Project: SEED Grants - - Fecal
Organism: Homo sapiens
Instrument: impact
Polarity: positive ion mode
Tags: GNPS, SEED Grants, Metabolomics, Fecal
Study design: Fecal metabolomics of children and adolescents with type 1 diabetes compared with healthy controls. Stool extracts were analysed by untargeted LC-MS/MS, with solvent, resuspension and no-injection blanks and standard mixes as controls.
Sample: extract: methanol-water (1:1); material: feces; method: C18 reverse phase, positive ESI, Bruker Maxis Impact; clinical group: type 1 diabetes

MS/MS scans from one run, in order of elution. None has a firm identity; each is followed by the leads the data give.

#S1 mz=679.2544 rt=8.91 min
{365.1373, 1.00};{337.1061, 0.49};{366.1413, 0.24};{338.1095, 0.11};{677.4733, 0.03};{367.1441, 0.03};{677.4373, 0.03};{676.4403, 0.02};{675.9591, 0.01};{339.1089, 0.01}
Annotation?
Ranked ion formulas (unconfirmed): C40H39O10+ (82% of fragment height).

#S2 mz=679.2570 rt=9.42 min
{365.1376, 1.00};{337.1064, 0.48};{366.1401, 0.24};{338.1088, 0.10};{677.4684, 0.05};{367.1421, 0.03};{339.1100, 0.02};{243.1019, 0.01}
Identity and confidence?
Ranked ion formulas (unconfirmed): C31H44NaO15+ (93% of fragment height); C28H43N2O17+ (93% of fragment height).

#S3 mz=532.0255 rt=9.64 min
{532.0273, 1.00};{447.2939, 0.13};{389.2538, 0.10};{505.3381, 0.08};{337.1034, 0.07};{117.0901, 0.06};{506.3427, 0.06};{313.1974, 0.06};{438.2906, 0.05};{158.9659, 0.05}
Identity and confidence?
Reads as inorganic or metal-containing ion. This scan alone may not settle the call.

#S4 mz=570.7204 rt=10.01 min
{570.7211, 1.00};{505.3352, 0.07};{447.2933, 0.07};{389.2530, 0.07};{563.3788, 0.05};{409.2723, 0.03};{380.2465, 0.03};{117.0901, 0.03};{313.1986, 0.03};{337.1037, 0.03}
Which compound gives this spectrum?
Reads as inorganic or metal-containing ion. This scan alone may not settle the call.

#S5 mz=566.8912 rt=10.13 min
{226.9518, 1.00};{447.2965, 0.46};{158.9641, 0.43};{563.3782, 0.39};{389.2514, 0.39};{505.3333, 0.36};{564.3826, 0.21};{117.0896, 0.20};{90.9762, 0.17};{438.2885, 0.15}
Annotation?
Reads as inorganic or metal-containing ion. This scan alone may not settle the call.

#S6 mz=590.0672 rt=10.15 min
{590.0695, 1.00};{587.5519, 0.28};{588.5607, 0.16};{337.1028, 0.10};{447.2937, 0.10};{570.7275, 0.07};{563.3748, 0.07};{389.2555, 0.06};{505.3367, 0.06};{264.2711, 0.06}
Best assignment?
Reads as inorganic or metal-containing ion. This scan alone may not settle the call.

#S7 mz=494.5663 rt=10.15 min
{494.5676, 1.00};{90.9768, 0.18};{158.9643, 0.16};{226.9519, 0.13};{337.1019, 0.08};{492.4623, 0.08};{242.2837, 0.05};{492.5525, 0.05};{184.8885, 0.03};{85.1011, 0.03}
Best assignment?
Reads as inorganic or metal-containing ion.

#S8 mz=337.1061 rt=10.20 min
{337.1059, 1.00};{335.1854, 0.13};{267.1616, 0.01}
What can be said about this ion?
Ion formula C18H18NaO5+; adduct and structure open. This ion alone may not settle the call.

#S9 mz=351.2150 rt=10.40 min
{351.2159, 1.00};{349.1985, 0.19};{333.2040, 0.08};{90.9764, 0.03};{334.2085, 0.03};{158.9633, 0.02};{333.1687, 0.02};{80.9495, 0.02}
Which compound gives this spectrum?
Ion formula probably C18H32NaO5+.

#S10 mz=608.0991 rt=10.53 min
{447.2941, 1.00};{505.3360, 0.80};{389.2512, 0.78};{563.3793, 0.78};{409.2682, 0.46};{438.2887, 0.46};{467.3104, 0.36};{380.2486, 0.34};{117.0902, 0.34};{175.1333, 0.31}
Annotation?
Reads as inorganic or metal-containing ion. This scan alone may not settle the call.

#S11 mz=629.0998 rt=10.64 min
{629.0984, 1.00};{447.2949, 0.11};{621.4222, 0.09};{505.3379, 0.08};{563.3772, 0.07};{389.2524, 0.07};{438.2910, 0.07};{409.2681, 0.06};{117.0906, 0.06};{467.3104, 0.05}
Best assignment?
Reads as inorganic or metal-containing ion. This scan alone may not settle the call.

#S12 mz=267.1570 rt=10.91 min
{267.1585, 1.00} = C13H24NaO4+ precursor;{249.1468, 0.32} = C13H22NaO3+ loss of H2O;{265.1416, 0.18};{250.1531, 0.05};{85.9967, 0.05}
Annotation?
Tentatively Brassylic acid, O=C(O)CCCCCCCCCCCC(=O)O or a related isomer (C13H24O4, [M+Na]+).
Structure candidates for C13H24O4 [M+Na]+, most likely first: 0.30 Brassylic acid, O=C(O)CCCCCCCCCCCC(=O)O; 0.03 7-Megastigmene-3,5,6,9-tetraol, CC(O)C=CC1(O)C(C)(C)CC(O)CC1(C)O; 0.67 something else

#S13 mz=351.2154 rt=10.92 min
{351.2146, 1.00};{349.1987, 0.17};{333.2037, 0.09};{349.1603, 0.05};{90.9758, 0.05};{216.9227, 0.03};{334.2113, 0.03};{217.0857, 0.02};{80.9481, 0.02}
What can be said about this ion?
Ion C18H32NaO5+, likely [M+Na]+ of C18H32O5; structure open.

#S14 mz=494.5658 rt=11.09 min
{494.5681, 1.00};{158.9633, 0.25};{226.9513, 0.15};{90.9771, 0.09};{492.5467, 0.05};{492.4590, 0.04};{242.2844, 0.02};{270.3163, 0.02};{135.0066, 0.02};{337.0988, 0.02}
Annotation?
Reads as inorganic or metal-containing ion. This scan alone may not settle the call.

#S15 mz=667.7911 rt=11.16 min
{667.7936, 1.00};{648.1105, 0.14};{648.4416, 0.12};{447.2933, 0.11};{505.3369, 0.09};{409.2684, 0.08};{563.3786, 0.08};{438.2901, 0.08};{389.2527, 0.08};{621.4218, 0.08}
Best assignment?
Reads as inorganic or metal-containing ion. This scan alone may not settle the call.

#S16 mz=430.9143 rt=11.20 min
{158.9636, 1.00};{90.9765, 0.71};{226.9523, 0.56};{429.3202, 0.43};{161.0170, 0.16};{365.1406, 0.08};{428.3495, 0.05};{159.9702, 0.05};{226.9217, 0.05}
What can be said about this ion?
Reads as inorganic or metal-containing ion.

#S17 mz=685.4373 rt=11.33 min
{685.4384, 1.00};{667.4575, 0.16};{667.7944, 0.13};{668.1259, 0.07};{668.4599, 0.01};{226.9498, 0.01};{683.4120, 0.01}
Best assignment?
Ion formula probably C42H63NaO4P+. This ion alone may not settle the call.

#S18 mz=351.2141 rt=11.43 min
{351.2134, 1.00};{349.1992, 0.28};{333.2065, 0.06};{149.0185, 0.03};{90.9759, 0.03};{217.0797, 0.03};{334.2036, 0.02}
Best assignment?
Ion formula probably C18H32NaO5+.

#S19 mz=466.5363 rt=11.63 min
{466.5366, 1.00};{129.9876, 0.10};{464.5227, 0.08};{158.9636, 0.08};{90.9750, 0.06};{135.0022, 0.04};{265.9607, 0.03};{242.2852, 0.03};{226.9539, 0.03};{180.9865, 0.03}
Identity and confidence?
Reads as inorganic or metal-containing ion.

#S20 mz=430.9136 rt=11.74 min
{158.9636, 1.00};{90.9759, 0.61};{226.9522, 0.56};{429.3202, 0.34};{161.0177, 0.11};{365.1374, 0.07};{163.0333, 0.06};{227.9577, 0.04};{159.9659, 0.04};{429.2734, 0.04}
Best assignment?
Likely salt cluster ion: C6H6O12Na7+.

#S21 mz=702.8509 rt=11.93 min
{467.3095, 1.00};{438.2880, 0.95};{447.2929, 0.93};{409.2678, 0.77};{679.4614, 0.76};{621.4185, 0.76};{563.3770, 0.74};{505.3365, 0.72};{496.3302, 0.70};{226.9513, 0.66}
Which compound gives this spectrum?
Likely salt cluster ion: C7H14O21P2Na9+. This scan alone may not settle the call.

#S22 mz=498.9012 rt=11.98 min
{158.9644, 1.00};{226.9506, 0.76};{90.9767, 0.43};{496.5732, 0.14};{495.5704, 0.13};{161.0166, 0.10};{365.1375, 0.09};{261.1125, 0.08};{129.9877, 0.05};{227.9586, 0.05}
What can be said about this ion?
Reads as inorganic or metal-containing ion.

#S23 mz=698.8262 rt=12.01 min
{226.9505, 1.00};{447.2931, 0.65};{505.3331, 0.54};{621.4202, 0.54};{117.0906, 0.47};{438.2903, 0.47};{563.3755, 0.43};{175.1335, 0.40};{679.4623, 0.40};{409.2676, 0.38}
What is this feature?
Reads as inorganic or metal-containing ion. This scan alone may not settle the call.

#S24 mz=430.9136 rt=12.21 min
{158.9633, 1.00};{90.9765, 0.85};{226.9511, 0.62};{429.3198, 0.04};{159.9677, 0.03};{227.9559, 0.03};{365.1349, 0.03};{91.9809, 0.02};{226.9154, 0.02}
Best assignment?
Reads as inorganic or metal-containing ion.

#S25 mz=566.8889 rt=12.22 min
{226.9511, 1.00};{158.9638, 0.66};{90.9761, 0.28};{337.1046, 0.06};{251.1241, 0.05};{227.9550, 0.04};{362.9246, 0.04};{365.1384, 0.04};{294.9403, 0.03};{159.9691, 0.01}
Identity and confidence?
Reads as inorganic or metal-containing ion.

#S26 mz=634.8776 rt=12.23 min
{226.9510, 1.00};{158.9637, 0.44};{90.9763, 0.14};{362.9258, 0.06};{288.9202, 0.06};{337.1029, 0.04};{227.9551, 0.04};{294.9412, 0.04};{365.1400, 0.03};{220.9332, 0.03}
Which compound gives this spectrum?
Reads as inorganic or metal-containing ion.

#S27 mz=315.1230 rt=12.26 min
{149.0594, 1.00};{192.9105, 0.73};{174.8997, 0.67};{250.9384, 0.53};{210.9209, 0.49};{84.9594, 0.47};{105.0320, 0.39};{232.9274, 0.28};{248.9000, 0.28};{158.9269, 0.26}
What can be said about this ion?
Likely Diethylene glycol dibenzoate, O=C(OCCOCCOC(=O)c1ccccc1)c1ccccc1 (C18H18O5, [M+H]+). Much of the strong signal is not assigned to this ion.

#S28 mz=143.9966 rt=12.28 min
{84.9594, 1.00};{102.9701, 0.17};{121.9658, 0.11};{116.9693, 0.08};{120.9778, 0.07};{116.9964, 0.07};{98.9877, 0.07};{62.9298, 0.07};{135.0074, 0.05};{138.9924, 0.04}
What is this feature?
Reads as inorganic or metal-containing ion.

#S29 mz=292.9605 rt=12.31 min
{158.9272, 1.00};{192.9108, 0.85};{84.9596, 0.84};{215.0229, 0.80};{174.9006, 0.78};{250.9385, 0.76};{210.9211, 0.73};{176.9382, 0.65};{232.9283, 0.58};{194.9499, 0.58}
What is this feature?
Reads as inorganic or metal-containing ion.

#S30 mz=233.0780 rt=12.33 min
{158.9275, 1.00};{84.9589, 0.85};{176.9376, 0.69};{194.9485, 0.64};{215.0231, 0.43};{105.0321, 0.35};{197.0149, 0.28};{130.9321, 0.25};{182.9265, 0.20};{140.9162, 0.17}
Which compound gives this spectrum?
Reads as inorganic or metal-containing ion.

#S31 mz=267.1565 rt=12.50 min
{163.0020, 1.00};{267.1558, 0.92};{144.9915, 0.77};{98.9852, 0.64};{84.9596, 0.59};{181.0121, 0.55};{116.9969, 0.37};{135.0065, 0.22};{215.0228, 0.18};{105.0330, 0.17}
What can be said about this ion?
Ion C13H24NaO4+, likely [M+Na]+ of C13H24O4; structure open. Much of the strong signal is not assigned to this ion.

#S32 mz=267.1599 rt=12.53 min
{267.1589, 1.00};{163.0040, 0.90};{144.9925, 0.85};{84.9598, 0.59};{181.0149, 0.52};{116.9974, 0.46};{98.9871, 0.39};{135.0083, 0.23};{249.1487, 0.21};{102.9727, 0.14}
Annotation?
Ion C13H24NaO4+, likely [M+Na]+ of C13H24O4; structure open. Much of the strong signal is not assigned to this ion.
